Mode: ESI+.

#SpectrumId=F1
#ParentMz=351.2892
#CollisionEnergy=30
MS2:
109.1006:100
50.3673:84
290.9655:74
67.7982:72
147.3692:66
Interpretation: Tentative composition C22H39O3+. A better scan would help confirm this. Much of the strong signal is not assigned to this ion. The spectrum may be mixed. tR 101 s.

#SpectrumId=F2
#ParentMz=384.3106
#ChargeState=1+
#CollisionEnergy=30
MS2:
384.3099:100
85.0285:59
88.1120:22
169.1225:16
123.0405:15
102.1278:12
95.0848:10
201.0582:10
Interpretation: Tentative composition C22H42NO4+. (p = 0.85) The spectrum may be mixed. tR 102 s.
Fragment ions: m/z 85.0285 C4H5O2+; m/z 88.1120 C5H14N+; m/z 95.0848 C7H11+; m/z 102.1278 C6H16N+; m/z 169.1225 C10H17O2+; m/z 384.3099 C22H42NO4+ precursor

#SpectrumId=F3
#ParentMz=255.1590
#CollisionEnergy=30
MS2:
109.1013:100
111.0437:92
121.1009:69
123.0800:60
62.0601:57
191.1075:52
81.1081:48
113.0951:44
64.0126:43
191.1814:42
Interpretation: Tentative composition C14H23O4+. (p = 0.59) The spectrum may be mixed. tR 102 s.
Fragment ions: m/z 109.1013 C8H13+ (loss of C6H10O4); m/z 111.0437 C6H7O2+ (loss of C8H16O2); m/z 113.0951 C7H13O+ (loss of C7H10O3); m/z 121.1009 C9H13+ (loss of C5H10O4); m/z 123.0800 C8H11O+ (loss of C6H12O3)
Chance of each structure for C14H22O4 [M+H]+: [(2S)-5-oxo-2H-pyran-2-yl]methyl octanoate, CCCCCCCC(=O)OCC1C=CC(=O)CO1 0.10; other 0.90

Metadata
Species: Caenorhabditis elegans
Mass spectrometer: Thermo Orbitrap ID-X Tribrid
Run details: time: day 1 adult; method: positive mode lipidomics, C18; material: whole worms (day 1 adults); genotype: osm-8(dr170) mutant; medium: NGM plates with OP50, 51 mM NaCl; chromatography: Reversed phase; Thermo Accucore Vanquish C18+ UHPLC (100 x 2.1mm, 1.5um)
Project: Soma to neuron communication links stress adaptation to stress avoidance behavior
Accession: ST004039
